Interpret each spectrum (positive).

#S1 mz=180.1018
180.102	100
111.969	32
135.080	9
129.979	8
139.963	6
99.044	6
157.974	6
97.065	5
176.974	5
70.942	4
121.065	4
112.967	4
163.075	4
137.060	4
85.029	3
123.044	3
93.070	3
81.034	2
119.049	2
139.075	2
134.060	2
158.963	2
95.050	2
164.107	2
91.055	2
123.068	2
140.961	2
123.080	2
Tentative composition C10H14NO2+. It comes off at 0.7 min.

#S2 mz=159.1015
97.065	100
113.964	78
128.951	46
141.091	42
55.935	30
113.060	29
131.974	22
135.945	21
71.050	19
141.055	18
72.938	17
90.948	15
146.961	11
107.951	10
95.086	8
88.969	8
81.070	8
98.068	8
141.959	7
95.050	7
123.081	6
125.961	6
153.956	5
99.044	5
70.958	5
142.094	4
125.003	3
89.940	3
C8H15O3+; most likely C8H14O3 as [M+H]+. No structure assigned. Much of the strong signal is not assigned to this ion. It comes off at 0.7 min.

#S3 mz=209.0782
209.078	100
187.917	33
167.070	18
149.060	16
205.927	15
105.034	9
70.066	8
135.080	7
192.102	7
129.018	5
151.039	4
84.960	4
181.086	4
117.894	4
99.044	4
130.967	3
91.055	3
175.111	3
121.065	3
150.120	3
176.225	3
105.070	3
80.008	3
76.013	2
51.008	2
Fragments with one fitting formula: 129.018 C5H5O4+, 99.044 C5H7O2+. It comes off at 0.9 min.

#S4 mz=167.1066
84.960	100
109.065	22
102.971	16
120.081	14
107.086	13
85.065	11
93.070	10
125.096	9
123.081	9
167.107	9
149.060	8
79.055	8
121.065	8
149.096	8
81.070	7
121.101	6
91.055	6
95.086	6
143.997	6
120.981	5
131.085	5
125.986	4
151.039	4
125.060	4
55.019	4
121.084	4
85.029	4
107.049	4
Precursor loses C2H4O2 to 107.086. Fragments with one fitting formula: 149.096 C10H13O+, 125.096 C8H13O+, 123.081 C8H11O+, 121.101 C9H13+, 121.065 C8H9O+, 120.081 C8H10N+, 109.065 C7H9O+, 107.086 C8H11+, 95.086 C7H11+, 93.070 C7H9+, 91.055 C7H7+, 85.065 C5H9O+, 81.070 C6H9+, 79.055 C6H7+. It comes off at 0.7 min.

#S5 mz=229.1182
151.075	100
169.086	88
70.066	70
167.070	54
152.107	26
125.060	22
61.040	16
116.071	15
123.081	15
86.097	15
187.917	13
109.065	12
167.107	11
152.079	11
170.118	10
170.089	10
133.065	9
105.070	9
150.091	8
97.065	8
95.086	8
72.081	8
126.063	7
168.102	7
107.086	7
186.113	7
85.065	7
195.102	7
C10H17N2O4+; most likely C10H16N2O4 as [M+H]+. No structure assigned. It comes off at 0.8 min.
Peaks: m/z 70.066 C4H8N+ (loss of C6H9NO4); m/z 72.081 C4H10N+ (loss of C6H7NO4); m/z 85.065 C5H9O+ (loss of C5H8N2O3); m/z 86.097 C5H12N+ (loss of C5H5NO4); m/z 95.086 C7H11+ (loss of C3H6N2O4); m/z 97.065 C6H9O+ (loss of C4H8N2O3); m/z 105.070 C8H9+ (loss of C2H8N2O4); m/z 107.086 C8H11+ (loss of C2H6N2O4); m/z 109.065 C7H9O+ (loss of C3H8N2O3); m/z 116.071 C5H10NO2+ (loss of C5H7NO2); m/z 123.081 C8H11O+ (loss of C2H6N2O3); m/z 125.060 C7H9O2+ (loss of C3H8N2O2); m/z 133.065 C9H9O+ (loss of CH8N2O3); m/z 150.091 C9H12NO+ (loss of CH5NO3); m/z 151.075 C9H11O2+ (loss of CH6N2O2); m/z 152.107 C9H14NO+ (loss of CH3NO3); m/z 167.070 C9H11O3+ (loss of CH6N2O); m/z 168.102 C9H14NO2+ (loss of CH3NO2); m/z 169.086 C9H13O3+ (loss of CH4N2O); m/z 170.118 C9H16NO2+ (loss of CHNO2); m/z 186.113 C9H16NO3+ (loss of HNCO)

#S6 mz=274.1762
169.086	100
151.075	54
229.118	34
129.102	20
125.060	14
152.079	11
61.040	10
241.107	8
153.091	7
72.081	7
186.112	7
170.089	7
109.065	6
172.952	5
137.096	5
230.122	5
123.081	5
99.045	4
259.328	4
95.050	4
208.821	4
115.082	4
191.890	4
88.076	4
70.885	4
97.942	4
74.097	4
C12H24N3O4+; most likely C12H23N3O4 as [M+H]+. No structure assigned. This scan alone may not settle the call. It comes off at 0.8 min.
Peaks: m/z 72.081 C4H10N+; m/z 95.050 C6H7O+ (loss of C6H17N3O3); m/z 99.045 C5H7O2+ (loss of C7H17N3O2); m/z 109.065 C7H9O+ (loss of C5H15N3O3); m/z 123.081 C8H11O+ (loss of C4H13N3O3); m/z 125.060 C7H9O2+ (loss of C5H15N3O2); m/z 129.102 C6H13N2O+ (loss of C6H11NO3); m/z 137.096 C9H13O+ (loss of C3H11N3O3); m/z 151.075 C9H11O2+ (loss of C3H13N3O2); m/z 153.091 C9H13O2+ (loss of C3H11N3O2); m/z 169.086 C9H13O3+ (loss of C3H11N3O); m/z 186.112 C9H16NO3+ (loss of C3H8N2O); m/z 229.118 C10H17N2O4+ (loss of C2H7N)
Chance of each structure for C12H23N3O4 [M+H]+: Gly-Val-Val, CC(C)C(NC(=O)C(NC(=O)CN)C(C)C)C(=O)O: 0.37; Val-Gly-Val, CC(C)C(N)C(=O)NCC(=O)NC(C(=O)O)C(C)C: 0.04; something else: 0.59

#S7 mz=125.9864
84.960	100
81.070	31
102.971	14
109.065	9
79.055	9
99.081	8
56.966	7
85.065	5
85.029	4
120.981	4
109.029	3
Likely calcium adduct ion: CaC3H4NO2+. It comes off at 0.7 min.

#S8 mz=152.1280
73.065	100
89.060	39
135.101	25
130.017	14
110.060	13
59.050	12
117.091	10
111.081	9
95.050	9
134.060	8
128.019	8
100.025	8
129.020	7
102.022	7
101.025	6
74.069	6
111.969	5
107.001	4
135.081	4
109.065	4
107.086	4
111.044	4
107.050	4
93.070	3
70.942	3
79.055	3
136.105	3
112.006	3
[M+NH4]+ of C6H14O3; best candidate, uncertain: 2-(2-Ethoxyethoxy)ethanol, CCOCCOCCO. It comes off at 0.8 min.
Peaks: m/z 59.050 C3H7O+ (loss of C3H11NO2); m/z 73.065 C4H9O+ (loss of C2H9NO2); m/z 89.060 C4H9O2+ (loss of C2H9NO); m/z 117.091 C6H13O2+ (loss of H2O + NH3); m/z 135.101 C6H15O3+ (loss of NH3)
Chance of each structure for C6H14O3 [M+NH4]+: 2-(2-Ethoxyethoxy)ethanol, CCOCCOCCO: 0.70; something else: 0.30

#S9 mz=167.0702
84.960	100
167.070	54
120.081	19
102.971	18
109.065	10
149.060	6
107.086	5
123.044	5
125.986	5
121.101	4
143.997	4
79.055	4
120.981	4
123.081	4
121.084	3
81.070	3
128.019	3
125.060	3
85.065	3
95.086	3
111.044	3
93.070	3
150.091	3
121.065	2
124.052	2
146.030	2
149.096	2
Fragments with one fitting formula: 123.044 C7H7O2+, 109.065 C7H9O+, 107.086 C8H11+. It comes off at 0.7 min.

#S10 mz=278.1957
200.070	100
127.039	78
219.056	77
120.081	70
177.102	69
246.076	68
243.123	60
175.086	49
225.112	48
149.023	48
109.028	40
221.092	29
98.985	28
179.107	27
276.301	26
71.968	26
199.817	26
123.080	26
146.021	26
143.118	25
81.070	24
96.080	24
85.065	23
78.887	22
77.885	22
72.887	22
Fragments with one fitting formula: 143.118 C7H15N2O+, 120.081 C8H10N+, 85.065 C5H9O+, 81.070 C6H9+. Often a marker: 120.081 (phenylalanine immonium); isomers are possible. It comes off at 0.9 min.

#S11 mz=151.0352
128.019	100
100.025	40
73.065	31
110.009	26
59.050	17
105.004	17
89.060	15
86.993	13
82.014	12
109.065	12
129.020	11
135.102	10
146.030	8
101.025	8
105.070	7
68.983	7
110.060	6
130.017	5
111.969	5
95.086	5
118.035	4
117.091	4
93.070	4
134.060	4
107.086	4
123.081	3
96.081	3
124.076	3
Likely magnesium adduct ion: MgC5H7N2O2+. It comes off at 0.9 min.

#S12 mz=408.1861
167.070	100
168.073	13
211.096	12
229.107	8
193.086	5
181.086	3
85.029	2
Tentatively COc1cc(CC(O)CO)cc(OC)c1OC1OC(CO)C(O)C(O)C1O or a related isomer (C17H26O10, [M+NH4]+). It comes off at 0.8 min.
Peaks: m/z 167.070 C9H11O3+; m/z 193.086 C11H13O3+; m/z 211.096 C11H15O4+ (loss of C6H15NO6); m/z 229.107 C11H17O5+ (loss of C6H13NO5)
Chance of each structure for C17H26O10 [M+NH4]+: COc1cc(CC(O)CO)cc(OC)c1OC1OC(CO)C(O)C(O)C1O: 0.53; Todatriol glucoside, COc1cc(CC(O)COC2OC(CO)C(O)C(O)C2O)cc(O)c1OC: 0.10; COc1cc(CC(O)COC2OC(CO)C(O)C(O)C2O)cc(OC)c1O: 0.06; something else: 0.31

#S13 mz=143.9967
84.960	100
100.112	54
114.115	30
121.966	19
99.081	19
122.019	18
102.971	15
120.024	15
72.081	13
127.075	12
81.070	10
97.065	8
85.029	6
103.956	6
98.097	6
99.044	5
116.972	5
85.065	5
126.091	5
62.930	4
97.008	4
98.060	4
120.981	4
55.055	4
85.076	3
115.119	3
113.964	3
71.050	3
Reads as inorganic or metal-containing ion. This scan alone may not settle the call. It comes off at 0.7 min.

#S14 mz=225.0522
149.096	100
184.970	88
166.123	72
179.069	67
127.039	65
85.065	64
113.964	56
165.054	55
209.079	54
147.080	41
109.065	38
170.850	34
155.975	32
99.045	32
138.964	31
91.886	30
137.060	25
Tentative composition C9H14KO4+. This ion alone may not settle the call. It comes off at 0.9 min.

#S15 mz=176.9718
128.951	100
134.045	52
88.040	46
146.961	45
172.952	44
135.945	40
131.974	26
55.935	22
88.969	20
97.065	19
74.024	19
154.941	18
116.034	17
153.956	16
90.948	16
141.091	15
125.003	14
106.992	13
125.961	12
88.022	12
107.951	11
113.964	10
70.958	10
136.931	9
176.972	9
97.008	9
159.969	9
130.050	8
Reads as inorganic or metal-containing ion. It comes off at 0.8 min.

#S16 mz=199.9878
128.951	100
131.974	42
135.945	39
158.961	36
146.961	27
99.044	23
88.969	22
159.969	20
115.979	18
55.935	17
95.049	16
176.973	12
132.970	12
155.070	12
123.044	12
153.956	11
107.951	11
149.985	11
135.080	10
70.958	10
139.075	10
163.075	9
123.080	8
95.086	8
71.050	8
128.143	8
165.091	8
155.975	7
Reads as inorganic or metal-containing ion. It comes off at 0.9 min.

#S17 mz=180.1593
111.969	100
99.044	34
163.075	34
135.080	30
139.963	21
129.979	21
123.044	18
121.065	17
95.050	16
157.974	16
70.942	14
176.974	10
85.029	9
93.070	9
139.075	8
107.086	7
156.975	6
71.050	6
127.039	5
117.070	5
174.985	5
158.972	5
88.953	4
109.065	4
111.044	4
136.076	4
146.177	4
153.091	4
Reads as inorganic or metal-containing ion. This scan alone may not settle the call. It comes off at 0.8 min.

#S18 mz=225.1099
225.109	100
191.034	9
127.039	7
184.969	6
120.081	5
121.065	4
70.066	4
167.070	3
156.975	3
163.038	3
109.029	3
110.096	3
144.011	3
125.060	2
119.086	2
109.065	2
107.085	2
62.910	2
Fragments with one fitting formula: 120.081 C8H10N+. Often a marker: 120.081 (phenylalanine immonium); isomers are possible. It comes off at 0.7 min.

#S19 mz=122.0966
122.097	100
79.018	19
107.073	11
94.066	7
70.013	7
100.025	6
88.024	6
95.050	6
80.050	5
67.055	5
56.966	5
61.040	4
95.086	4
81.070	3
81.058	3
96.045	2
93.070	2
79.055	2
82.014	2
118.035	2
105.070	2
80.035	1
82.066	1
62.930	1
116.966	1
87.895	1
Tentative composition C8H12N+. It comes off at 0.7 min.

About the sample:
Sample origin: Homo sapiens
Mass spectrometer: Q Exactive
Study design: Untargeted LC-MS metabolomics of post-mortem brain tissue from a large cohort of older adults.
Material: brain tissue
Project: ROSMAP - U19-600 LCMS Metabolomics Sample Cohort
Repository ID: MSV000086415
